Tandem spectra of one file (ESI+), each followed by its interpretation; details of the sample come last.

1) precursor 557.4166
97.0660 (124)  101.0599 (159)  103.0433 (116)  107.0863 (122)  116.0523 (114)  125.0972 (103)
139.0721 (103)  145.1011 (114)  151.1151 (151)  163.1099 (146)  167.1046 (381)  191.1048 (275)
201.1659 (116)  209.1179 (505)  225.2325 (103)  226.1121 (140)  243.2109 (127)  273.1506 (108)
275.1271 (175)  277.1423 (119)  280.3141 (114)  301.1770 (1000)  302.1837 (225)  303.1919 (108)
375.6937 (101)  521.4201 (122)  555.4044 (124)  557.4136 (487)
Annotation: Fragments with one fitting formula: 145.1011 C11H13+, 107.0863 C8H11+. It comes off at 530 s.

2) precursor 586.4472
81.0693 (58) [C6H9+]  107.0849 (54) [C8H11+]  109.1036 (61)  133.1088 (44)  145.1007 (52) [C11H13+]  149.1322 (52) [C11H17+]
157.1022 (70) [C12H13+]  197.1375 (62)  203.1765 (51)  213.1612 (51)  237.1468 (49)  301.1411 (324)
302.1463 (76)  302.1777 (46)  303.1572 (49)  303.1934 (53)  315.1556 (66)  317.1709 (79)
318.1818 (81)  319.1877 (54)  397.3473 (598) [C28H45O+]  398.3497 (184)  411.3625 (1000) [C29H47O+]  412.3647 (371)
413.3625 (67) [C25H49O4+]  583.4372 (68)  584.4384 (60)  586.4386 (51)
Annotation: Best ion formula, uncertain: C36H60NO5+. It comes off at 533 s.

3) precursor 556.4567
79.0549 (95) [C6H7+]  97.0653 (166) [C6H9O+]  101.0571 (120)  111.0830 (148)  119.0867 (118)  125.0592 (239) [C7H9O2+]
129.0581 (143)  133.1006 (120) [C10H13+]  137.0987 (114)  149.0968 (364) [C10H13O+]  151.1121 (136) [C10H15O+]  161.1059 (98)
163.1115 (563) [C11H15O+]  167.1062 (450) [C10H15O2+]  173.0968 (261) [C12H13O+]  179.1059 (120) [C11H15O2+]  181.1219 (266) [C11H17O2+]  191.1053 (382)
197.1185 (191) [C11H17O3+]  209.1171 (1000) [C12H17O3+]  210.1222 (273)  261.1477 (100) [C16H21O3+]  275.1241 (332)  299.1580 (107)
303.1968 (146) [C19H27O3+]  521.3405 (100)  521.4189 (791) [C32H57O5+]  522.4271 (202) [C32H58O5+•]
Annotation: Best ion formula, uncertain: C32H62NO6+. It comes off at 534 s.

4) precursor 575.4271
93.0683 (80)  95.0868 (85)  96.0895 (76)  105.0690 (74) [C8H9+]  123.1184 (78)  137.0550 (78)
147.0725 (76)  149.1311 (97)  161.0989 (166)  174.1278 (87)  175.1233 (80)  221.1095 (80)
227.1990 (90)  287.1563 (110)  291.1595 (108) [C17H23O4+]  292.1565 (78)  305.1742 (271)  308.2828 (85)
315.1583 (85)  316.1601 (198)  317.1706 (172) [C17H26NaO4+]  319.1876 (1000) [C17H28NaO4+]  320.1887 (271)  417.3329 (78) [C25H46NaO3+]
559.4178 (80)  572.4014 (87)  573.4056 (188)  575.4269 (688) [C33H60NaO6+ (precursor)]
Annotation: Best ion formula, uncertain: C33H60NaO6+. This spectrum alone may not be enough to confirm it. It comes off at 534 s.

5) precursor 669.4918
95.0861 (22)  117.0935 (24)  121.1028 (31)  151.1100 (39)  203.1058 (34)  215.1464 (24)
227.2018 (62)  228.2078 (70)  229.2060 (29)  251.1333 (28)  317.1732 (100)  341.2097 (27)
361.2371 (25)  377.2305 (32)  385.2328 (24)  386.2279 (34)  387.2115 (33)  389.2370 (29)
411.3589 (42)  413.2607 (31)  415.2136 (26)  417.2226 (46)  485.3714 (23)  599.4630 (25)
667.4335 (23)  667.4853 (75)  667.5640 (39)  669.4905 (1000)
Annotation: Fragments with one fitting formula: 95.0861 C7H11+. It comes off at 537 s.

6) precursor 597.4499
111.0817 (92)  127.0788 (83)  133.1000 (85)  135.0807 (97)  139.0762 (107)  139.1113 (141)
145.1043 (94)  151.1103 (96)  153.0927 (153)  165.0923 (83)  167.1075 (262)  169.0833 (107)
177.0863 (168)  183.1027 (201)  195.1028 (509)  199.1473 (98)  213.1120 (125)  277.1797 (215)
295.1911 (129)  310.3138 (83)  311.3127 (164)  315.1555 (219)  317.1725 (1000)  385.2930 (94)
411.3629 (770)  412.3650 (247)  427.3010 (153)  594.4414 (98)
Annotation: Fragments with one fitting formula: 139.0762 C8H11O2+. It comes off at 538 s.

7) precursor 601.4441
315.1571 (39)  317.1735 (816)  318.1759 (155)  319.1845 (32)  411.3626 (1000) [C29H47O+]  412.3661 (300)
413.3710 (63)  601.4448 (203) [C35H62NaO6+ (precursor)]
Annotation: Likely formula C35H62O6 ([M+Na]+, ion C35H62NaO6+). This ion alone may not settle the call. It comes off at 543 s.

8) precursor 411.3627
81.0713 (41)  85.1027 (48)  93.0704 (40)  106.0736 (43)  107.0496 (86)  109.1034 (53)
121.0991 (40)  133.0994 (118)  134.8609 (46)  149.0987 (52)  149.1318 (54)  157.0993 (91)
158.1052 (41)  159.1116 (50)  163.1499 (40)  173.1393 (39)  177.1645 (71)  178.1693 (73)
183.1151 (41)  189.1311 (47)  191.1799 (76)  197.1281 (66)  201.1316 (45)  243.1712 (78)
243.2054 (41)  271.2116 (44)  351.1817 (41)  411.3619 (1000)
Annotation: Best ion formula, uncertain: C29H47O+. It comes off at 543 s.

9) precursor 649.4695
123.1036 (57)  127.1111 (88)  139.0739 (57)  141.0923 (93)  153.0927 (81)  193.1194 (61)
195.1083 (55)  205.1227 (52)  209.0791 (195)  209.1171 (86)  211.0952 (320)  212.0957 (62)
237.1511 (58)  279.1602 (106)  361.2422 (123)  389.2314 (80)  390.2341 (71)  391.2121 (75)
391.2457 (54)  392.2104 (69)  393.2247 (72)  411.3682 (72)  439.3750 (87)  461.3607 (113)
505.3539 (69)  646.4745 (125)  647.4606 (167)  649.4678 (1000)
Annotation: No confident match or formula. It comes off at 545 s.

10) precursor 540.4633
85.0618 (168)  91.0559 (102)  99.0435 (526) [C5H7O2+]  101.0608 (338)  105.0695 (138) [C8H9+]  109.0670 (195)
113.0600 (537) [C6H9O2+]  119.0889 (108)  123.1144 (106)  129.0524 (144)  131.0730 (113)  133.1020 (1000) [C10H13+]
147.1152 (191)  151.1126 (178) [C10H15O+]  158.1052 (178)  161.0977 (108)  165.1271 (423) [C11H17O+]  175.1124 (707) [C12H15O+]
176.1160 (153)  179.0690 (130)  193.0874 (98)  193.1228 (998) [C12H17O2+]  211.1331 (609) [C12H19O3+]  212.1369 (157)
239.1630 (104) [C14H23O3+]  282.2761 (257)  282.3157 (115) [C19H40N+]  538.5900 (238)
Annotation: Best ion formula, uncertain: C32H62NO5+. It comes off at 546 s.

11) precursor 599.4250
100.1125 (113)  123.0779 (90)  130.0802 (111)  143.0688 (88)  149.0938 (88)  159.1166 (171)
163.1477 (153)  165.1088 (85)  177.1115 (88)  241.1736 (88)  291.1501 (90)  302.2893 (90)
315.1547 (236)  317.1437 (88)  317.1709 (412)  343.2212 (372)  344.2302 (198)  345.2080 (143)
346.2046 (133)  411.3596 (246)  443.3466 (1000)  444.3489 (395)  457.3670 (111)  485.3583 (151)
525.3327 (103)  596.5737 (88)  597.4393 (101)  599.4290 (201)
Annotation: Fragments with one fitting formula: 163.1477 C12H19+, 159.1166 C12H15+, 100.1125 C6H14N+. It comes off at 552 s.

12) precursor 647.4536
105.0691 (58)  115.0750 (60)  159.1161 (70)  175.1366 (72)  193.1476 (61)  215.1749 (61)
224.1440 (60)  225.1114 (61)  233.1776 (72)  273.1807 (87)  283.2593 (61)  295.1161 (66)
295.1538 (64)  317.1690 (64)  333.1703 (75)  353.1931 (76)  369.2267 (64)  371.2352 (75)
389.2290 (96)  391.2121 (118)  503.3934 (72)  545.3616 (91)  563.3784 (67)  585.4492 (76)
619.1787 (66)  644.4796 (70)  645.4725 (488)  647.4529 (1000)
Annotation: Fragments with one fitting formula: 159.1161 C12H15+, 105.0691 C8H9+. It comes off at 560 s.

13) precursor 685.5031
317.1719 (34)  361.2415 (30)  399.2184 (43)  401.2315 (1000) [C22H34NaO5+]  402.2336 (306)  403.2418 (57)
682.5705 (125)  683.4895 (38)  685.5034 (536) [C40H70NaO7+ (precursor)]
Annotation: Best ion formula, uncertain: C40H70NaO7+. It comes off at 562 s.

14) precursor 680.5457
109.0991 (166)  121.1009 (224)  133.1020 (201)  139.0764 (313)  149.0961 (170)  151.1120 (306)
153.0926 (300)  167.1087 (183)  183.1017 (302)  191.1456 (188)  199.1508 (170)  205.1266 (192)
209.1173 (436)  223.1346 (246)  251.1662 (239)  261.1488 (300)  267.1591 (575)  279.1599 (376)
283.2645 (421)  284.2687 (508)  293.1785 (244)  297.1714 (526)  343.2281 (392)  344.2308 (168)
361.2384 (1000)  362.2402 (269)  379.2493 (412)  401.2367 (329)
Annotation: Fragments with one fitting formula: 139.0764 C8H11O2+, 133.1020 C10H13+, 121.1009 C9H13+. It comes off at 563 s.

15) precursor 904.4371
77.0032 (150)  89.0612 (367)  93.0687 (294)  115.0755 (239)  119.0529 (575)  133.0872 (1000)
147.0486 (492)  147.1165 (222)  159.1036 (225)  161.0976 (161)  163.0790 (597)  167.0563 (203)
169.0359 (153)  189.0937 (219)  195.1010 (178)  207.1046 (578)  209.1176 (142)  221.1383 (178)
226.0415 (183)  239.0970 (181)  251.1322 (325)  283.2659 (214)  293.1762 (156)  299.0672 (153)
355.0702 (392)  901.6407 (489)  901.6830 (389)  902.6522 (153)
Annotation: Fragments with one fitting formula: 147.1165 C11H15+. It comes off at 565 s.

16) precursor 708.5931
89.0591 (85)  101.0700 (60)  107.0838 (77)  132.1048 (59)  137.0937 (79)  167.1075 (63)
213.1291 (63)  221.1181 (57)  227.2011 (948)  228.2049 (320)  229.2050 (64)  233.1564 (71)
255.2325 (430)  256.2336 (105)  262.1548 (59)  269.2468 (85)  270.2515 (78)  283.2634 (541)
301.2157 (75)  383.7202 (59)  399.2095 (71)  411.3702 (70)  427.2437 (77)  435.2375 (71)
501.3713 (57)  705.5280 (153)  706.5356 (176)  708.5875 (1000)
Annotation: Fragments with one fitting formula: 101.0700 C4H9N2O+, 89.0591 C4H9O2+. It comes off at 567 s.

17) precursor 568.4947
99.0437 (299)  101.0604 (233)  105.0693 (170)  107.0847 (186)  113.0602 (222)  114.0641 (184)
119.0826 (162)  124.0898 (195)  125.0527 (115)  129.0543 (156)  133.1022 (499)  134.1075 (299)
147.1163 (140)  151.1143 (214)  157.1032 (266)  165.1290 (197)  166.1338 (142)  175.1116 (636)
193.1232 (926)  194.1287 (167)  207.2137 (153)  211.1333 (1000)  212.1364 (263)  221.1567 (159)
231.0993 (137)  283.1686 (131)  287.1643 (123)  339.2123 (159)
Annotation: Fragments with one fitting formula: 147.1163 C11H15+, 133.1022 C10H13+, 113.0602 C6H9O2+, 105.0693 C8H9+, 101.0604 C5H9O2+. It comes off at 571 s.

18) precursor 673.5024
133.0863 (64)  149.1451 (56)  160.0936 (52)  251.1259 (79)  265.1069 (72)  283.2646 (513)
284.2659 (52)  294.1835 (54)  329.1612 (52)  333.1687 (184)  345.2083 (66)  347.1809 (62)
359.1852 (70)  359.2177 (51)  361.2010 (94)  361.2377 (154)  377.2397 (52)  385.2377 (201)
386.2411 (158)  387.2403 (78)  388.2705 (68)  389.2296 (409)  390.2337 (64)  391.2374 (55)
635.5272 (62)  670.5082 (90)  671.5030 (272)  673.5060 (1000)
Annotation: Fragments with one fitting formula: 133.0863 C6H13O3+. It comes off at 574 s.

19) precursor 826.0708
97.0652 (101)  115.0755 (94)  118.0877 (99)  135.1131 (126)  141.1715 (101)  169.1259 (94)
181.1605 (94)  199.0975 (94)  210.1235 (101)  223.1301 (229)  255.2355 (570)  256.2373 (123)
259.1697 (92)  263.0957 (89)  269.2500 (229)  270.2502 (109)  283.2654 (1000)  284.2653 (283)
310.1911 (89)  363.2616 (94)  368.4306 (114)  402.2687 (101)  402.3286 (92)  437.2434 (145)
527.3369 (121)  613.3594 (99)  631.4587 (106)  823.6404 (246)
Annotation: Fragments with one fitting formula: 97.0652 C6H9O+. It comes off at 583 s.

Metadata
Species: Homo sapiens
Acquired on: maXis
Study design: Skin swab metabolomics from transplant recipients on immunosuppressant therapy. Swabs were taken from face, hand and axilla at two visits (clinic ). The design supports comparing body sites within the same subjects.
Material: hand skin swab
Treatment: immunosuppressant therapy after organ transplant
Time: lab visit
Clinical group: transplant recipients, chronic illness
Extract: methanol 100%
Method: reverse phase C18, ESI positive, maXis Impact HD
Side: Right
Study: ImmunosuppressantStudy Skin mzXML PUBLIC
